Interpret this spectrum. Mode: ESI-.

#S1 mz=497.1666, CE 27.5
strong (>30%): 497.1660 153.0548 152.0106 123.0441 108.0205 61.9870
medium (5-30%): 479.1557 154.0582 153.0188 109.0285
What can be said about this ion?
Mass differences fit H2O to 479.1557. By mass alone: 108.0205 C4H2N3O-. No formula scored well. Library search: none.

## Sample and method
Organism listed for the study: Cinnamomum camphora
Instrument: Q Exactive
Dataset: Reference metabolome of Cinnamomum camphora, several tissues, redundant spectra removed
